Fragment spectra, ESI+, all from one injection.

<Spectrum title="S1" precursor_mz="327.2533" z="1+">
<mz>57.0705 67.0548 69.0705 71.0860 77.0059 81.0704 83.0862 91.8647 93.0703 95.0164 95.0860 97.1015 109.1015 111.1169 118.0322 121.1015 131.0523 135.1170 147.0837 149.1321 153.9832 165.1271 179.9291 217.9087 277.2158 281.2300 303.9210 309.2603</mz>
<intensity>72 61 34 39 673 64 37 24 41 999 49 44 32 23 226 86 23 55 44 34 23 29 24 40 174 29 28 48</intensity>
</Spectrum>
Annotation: Best ion formula, uncertain: C19H35O4+. The call may need more than this one scan. Much of the strong signal is not assigned to this ion. Retention 937 s.

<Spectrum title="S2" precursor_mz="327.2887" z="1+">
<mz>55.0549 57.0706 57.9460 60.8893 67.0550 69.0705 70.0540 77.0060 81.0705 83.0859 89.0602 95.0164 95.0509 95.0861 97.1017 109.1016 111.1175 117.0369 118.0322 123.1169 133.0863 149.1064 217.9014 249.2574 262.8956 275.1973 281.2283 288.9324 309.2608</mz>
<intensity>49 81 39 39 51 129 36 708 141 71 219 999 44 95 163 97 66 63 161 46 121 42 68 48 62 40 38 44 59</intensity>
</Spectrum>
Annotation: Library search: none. No formula scored well. Low-mass fragments fit 97.1017 C7H13+, 89.0602 C4H9O2+, 81.0705 C6H9+. Often a marker: 89.0602 (polyethylene glycol unit); isomers are possible. Retention 952 s.

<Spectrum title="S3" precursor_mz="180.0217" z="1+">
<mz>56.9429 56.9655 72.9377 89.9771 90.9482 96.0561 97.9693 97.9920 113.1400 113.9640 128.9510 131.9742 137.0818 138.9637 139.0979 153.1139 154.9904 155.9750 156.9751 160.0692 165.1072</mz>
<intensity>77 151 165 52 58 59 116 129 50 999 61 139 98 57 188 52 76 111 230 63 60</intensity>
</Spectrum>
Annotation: Likely inorganic or metal-containing ion. Confidence 0.65. Retention 955 s.

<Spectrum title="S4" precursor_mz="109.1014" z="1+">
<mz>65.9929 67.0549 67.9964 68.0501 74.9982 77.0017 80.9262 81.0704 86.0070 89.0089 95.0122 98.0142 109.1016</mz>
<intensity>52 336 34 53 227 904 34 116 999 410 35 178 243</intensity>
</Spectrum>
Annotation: The ion is C8H13+. May be an in-source fragment. Much of the strong signal is not assigned to this ion. Retention 928 s.

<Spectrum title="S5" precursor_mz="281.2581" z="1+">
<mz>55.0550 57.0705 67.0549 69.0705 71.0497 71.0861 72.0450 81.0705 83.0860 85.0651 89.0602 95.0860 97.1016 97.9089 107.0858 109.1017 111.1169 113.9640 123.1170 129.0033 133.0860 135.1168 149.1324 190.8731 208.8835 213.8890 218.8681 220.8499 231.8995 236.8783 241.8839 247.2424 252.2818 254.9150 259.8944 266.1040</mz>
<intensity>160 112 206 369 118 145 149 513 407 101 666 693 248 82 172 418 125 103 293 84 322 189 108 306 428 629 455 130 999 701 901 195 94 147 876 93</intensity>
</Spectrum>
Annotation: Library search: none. No formula scored well. Low-mass fragments fit 109.1017 C8H13+, 95.0860 C7H11+, 81.0705 C6H9+. Retention 952 s.

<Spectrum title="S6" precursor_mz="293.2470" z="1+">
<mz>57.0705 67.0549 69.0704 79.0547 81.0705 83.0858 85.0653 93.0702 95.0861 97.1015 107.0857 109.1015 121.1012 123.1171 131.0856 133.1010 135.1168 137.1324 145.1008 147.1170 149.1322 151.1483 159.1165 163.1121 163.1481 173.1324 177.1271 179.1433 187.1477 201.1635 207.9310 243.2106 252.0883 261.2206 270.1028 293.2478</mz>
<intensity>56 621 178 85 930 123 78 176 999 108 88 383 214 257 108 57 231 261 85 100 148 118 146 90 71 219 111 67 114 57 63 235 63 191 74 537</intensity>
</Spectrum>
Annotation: A weak lead: FA 18:3 methyl ester, C19H32O2, [M+H]+. Confidence 0.83. Retention 948 s.

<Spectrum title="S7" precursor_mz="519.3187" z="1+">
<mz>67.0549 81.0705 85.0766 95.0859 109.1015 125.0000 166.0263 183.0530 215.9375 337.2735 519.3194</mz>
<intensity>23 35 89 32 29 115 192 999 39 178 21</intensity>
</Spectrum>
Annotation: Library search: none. Candidate ion formulas, none certain: C30H44N2NaO4+, score 0.14. Low-mass fragments fit 85.0766 C4H9N2+. Retention 946 s.

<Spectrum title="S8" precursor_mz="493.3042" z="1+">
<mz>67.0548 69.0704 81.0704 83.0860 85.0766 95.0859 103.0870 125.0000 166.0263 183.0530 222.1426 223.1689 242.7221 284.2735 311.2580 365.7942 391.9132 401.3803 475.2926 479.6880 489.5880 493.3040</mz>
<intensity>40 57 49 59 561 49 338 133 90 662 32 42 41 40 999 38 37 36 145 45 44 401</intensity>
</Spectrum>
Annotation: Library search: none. Candidate ion formulas, none certain: C23H46N2O7P+, score 0.26. Low-mass fragments fit 103.0870 C4H11N2O+, 85.0766 C4H9N2+, 83.0860 C6H11+. Retention 961 s.

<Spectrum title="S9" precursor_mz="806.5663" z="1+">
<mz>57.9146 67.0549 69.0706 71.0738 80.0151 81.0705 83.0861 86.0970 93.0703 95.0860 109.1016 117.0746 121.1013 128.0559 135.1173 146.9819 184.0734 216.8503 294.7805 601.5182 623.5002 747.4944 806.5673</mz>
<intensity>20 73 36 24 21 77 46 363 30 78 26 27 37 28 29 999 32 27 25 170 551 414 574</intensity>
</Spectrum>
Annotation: Ion C44H82NNaO8P+, likely [M+Na]+ of C44H82NO8P; structure open. Class: Glycerophospholipids. Confidence 0.82. Retention 926 s.

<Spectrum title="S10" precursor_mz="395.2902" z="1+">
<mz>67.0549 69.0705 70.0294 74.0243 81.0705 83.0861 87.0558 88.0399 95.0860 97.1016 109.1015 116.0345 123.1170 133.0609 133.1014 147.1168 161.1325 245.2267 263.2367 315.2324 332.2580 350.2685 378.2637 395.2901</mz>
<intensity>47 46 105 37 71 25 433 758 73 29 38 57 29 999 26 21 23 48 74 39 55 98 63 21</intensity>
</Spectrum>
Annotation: A weak lead: FA 18:2 amide of asparagine, C22H38N2O4, [M+H]+. Confidence 0.70. Retention 928 s.

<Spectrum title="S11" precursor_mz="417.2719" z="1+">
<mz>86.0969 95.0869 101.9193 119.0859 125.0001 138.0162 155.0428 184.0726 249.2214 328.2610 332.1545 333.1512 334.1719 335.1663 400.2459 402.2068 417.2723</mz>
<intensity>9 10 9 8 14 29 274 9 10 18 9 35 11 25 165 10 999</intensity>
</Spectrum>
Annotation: Likely the lipid FA 18:2 amide of asparagine (C22H38N2O4, [M+Na]+). Confidence 0.73. Retention 930 s.

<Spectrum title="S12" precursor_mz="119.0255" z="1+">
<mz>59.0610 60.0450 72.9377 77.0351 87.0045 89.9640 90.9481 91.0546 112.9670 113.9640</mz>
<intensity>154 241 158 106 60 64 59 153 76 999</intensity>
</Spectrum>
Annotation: Likely inorganic or metal-containing ion. Confidence 0.80. Retention 953 s.

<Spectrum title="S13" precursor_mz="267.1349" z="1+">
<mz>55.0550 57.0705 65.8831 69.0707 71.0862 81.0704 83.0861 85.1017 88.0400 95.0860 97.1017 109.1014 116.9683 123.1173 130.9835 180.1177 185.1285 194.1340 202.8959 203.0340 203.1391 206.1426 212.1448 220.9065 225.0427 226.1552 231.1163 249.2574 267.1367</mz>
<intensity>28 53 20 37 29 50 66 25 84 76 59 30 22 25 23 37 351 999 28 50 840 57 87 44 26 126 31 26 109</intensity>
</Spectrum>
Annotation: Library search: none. No formula scored well. Low-mass fragments fit 95.0860 C7H11+, 88.0400 C3H6NO2+, 83.0861 C6H11+. Retention 929 s.

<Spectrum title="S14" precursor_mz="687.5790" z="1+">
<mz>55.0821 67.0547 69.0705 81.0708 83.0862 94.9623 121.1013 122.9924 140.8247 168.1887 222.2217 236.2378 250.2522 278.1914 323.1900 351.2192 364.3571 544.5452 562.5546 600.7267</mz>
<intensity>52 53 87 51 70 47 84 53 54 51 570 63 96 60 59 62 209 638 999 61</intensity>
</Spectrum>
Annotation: Best ion formula, uncertain: C39H80N2O5P+. Confidence 0.61. Retention 927 s.
Structure candidates for C39H79N2O5P [M+H]+, most likely first: CCCCCCCCCCC=CC(O)C(COP(=O)(O)CCN)NC(=O)CCCCCCCCCCCCCCCCCCCCC (in silico): 9%; CCCCCCCCCCCCC=CC(O)C(COP(=O)(O)CCN)NC(=O)CCCCCCCCCCCCCCCCCCC (in silico): 5%; none of these: 86%

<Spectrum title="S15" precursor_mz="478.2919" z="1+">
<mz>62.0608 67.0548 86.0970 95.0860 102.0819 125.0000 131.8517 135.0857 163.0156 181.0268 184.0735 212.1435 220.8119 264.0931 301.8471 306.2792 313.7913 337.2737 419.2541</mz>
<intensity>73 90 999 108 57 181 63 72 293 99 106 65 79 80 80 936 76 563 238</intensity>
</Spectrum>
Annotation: The ion is C23H45NO7P+. A better scan would help confirm this. Confidence 0.95. Retention 916 s.

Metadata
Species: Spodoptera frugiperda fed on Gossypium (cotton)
MS platform: Q Exactive
Preparation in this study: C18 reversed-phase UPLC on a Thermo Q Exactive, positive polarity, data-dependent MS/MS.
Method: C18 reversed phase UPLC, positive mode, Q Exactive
Material: larval faeces
Title: Massive Cotton pos gutcontent faeces
